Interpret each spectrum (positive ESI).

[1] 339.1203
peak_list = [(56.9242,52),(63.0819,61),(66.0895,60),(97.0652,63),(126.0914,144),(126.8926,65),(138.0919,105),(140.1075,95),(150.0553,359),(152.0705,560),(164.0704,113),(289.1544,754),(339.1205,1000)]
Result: The ion is C18H20NaO5+. This ion alone may not settle the call. Much of the strong signal is not assigned to this ion. Retention time: 198 s.

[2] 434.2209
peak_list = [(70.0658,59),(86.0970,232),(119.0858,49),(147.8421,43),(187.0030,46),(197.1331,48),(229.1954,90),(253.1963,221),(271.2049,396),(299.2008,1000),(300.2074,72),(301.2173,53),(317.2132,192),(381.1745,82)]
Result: By mass alone: 86.0970 C5H12N+, 70.0658 C4H8N+. No formula scored well. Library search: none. Retention time: 198 s.

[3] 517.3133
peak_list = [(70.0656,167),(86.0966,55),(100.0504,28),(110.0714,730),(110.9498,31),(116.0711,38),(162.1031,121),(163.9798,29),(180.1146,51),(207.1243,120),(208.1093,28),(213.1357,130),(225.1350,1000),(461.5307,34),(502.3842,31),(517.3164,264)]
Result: By mass alone: 110.0714 C5H8N3+, 86.0966 C5H12N+, 70.0656 C4H8N+. Candidate ion formulas, none certain: C26H41N6O5+ (86% of fragment height). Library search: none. Retention time: 198 s.

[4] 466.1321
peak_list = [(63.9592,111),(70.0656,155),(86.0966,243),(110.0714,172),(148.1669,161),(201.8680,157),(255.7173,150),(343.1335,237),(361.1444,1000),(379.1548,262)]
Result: By mass alone: 110.0714 C5H8N3+, 86.0966 C5H12N+, 70.0656 C4H8N+. Candidate ion formulas, none certain: C26H20N5O2S+ (68% of fragment height). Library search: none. Retention time: 199 s.

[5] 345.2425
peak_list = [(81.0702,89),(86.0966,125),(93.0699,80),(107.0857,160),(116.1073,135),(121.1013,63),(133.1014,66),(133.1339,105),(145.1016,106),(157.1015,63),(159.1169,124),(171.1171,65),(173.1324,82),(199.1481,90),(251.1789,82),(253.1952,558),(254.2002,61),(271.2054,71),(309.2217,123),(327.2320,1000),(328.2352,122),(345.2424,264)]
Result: Losses from the precursor: H2O to 327.2320, 2 H2O to 309.2217. By mass alone: 173.1324 C13H17+, 171.1171 C13H15+, 159.1169 C12H15+, 157.1015 C12H13+, 145.1016 C11H13+, 133.1339 C6H17N2O+, 133.1014 C10H13+, 121.1013 C9H13+, 116.1073 C6H14NO+, 107.0857 C8H11+, 93.0699 C7H9+, 86.0966 C5H12N+, 81.0702 C6H9+. No formula scored well. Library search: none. Retention time: 199 s.

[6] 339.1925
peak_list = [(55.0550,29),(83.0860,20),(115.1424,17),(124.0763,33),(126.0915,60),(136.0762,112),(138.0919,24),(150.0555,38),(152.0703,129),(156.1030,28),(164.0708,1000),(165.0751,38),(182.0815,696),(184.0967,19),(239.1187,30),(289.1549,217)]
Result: The ion is C20H28NaO3+. This ion alone may not settle the call. Much of the strong signal is not assigned to this ion. Retention time: 199 s.

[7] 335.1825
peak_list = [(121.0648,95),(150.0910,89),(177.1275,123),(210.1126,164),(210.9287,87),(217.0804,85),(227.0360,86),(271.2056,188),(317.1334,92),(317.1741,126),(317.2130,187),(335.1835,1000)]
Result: Ion formula probably C17H28NaO5+. This scan alone may not settle the call. Retention time: 200 s.

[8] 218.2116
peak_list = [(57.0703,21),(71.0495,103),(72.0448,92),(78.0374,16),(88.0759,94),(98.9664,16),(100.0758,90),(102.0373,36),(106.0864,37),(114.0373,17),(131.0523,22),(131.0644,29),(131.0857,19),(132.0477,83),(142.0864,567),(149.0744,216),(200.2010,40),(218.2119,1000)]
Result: The ion is C12H28NO2+. Retention time: 203 s.

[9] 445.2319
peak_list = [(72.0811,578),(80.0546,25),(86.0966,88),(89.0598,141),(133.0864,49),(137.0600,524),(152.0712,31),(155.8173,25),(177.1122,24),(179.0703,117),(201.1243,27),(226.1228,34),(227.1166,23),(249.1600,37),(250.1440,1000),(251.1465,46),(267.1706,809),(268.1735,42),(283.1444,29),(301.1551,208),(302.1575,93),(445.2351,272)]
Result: Tentatively JBIR-94, COc1cc(CCC(=O)NCCCCNC(=O)CCc2ccc(O)c(OC)c2)ccc1O (C24H32N2O6, [M+H]+). Class: Phenols. Confidence 0.68. Retention time: 203 s.
Ranked candidates for C24H32N2O6 [M+H]+: JBIR-94, COc1cc(CCC(=O)NCCCCNC(=O)CCc2ccc(O)c(OC)c2)ccc1O 0.68 | none of these 0.32
Peak formulas, by exact mass: m/z 72.0811 C4H10N+ | m/z 86.0966 C5H12N+ | m/z 137.0600 C8H9O2+ | m/z 179.0703 C10H11O3+ | m/z 250.1440 C14H20NO3+ | m/z 267.1706 C14H23N2O3+ | m/z 301.1551 C17H21N2O3+ | m/z 445.2351 C24H33N2O6+ (precursor)

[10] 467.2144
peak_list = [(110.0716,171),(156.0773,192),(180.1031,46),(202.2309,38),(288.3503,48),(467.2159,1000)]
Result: The ion is C24H32N2NaO6+. This ion alone may not settle the call. Retention time: 203 s.

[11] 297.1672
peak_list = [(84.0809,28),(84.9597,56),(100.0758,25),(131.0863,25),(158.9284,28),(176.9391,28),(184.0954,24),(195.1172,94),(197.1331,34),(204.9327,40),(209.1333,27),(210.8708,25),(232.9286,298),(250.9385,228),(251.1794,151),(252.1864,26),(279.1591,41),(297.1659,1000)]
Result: Reads as inorganic or metal-containing ion. This scan alone may not settle the call. Confidence 0.78. Retention time: 203 s.

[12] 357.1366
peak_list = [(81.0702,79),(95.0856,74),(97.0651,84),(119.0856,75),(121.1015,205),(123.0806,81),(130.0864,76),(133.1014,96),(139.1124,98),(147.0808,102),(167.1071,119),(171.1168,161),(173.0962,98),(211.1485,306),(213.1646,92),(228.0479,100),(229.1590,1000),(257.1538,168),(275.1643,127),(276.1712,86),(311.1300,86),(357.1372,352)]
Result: C17H25O6S+; most likely C17H24O6S as [M+H]+. No structure assigned. Confidence 0.72. Retention time: 204 s.
Peak formulas, by exact mass: m/z 81.0702 C6H9+ | m/z 95.0856 C7H11+ | m/z 97.0651 C6H9O+ | m/z 119.0856 C9H11+ | m/z 121.1015 C9H13+ | m/z 123.0806 C8H11O+ | m/z 133.1014 C10H13+ | m/z 139.1124 C9H15O+ | m/z 147.0808 C10H11O+ | m/z 167.1071 C10H15O2+ | m/z 171.1168 C13H15+ | m/z 173.0962 C12H13O+ | m/z 211.1485 C16H19+ | m/z 213.1646 C16H21+ | m/z 229.1590 C16H21O+ | m/z 257.1538 C17H21O2+ (H4O4S lost) | m/z 275.1643 C17H23O3+ (H2O3S lost) | m/z 357.1372 C17H25O6S+ (precursor)

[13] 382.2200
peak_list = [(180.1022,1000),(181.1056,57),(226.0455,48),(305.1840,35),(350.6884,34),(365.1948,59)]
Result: Ion formula probably C20H32NO6+. This scan alone may not settle the call. Confidence 0.64. Retention time: 204 s.
Ranked candidates for C20H28O6 [M+NH4]+: 3b,8a-Dihydroxy-6b-angeloyloxy-7(11)-eremophilen-12,8-olide, CC=C(C)C(=O)OC1C2=C(C)C(=O)OC2(O)CC2CCC(O)C(C)C21C 0.11 | none of these 0.89
Peak formulas, by exact mass: m/z 180.1022 C10H14NO2+ | m/z 365.1948 C20H29O6+ (NH3 lost)

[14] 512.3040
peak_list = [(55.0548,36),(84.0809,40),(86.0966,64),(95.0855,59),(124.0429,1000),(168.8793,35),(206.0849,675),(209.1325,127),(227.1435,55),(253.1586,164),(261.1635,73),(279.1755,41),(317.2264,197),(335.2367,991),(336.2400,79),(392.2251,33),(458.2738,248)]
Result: C27H46NO6S+; most likely C27H45NO6S as [M+H]+. No structure assigned. Confidence 0.87. Retention time: 205 s.
Ranked candidates for C27H45NO6S [M+H]+: CC(CCC(=O)NCCS(C)(=O)=O)C1CCC2C3C(=O)CC4CC(O)CCC4(C)C3CC(O)C12C (in silico) 0.18 | none of these 0.82
Peak formulas, by exact mass: m/z 84.0809 C5H10N+ | m/z 86.0966 C5H12N+ | m/z 95.0855 C7H11+ | m/z 124.0429 C3H10NO2S+ | m/z 206.0849 C8H16NO3S+ | m/z 209.1325 C16H17+ | m/z 227.1435 C16H19O+ | m/z 253.1586 C18H21O+ | m/z 261.1635 C20H21+ | m/z 279.1755 C20H23O+ | m/z 317.2264 C24H29+ | m/z 335.2367 C24H31O+ | m/z 458.2738 C27H40NO3S+ (3 H2O lost)

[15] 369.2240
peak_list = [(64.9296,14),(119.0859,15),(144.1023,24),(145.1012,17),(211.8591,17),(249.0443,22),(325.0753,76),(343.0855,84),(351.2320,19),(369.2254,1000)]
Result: By mass alone: 145.1012 C11H13+, 144.1023 C7H14NO2+, 119.0859 C9H11+. No formula scored well. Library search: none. Retention time: 205 s.

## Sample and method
Organism: Rattus norvegicus
MS platform: Q Exactive
Preparation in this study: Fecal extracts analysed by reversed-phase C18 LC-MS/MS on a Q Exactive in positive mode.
Treatment: control diet
Material: feces
Title: ONR Primary - Rat - fecal
Tags: ONR, Stool, metabolomics, sleep, GNPS
MassIVE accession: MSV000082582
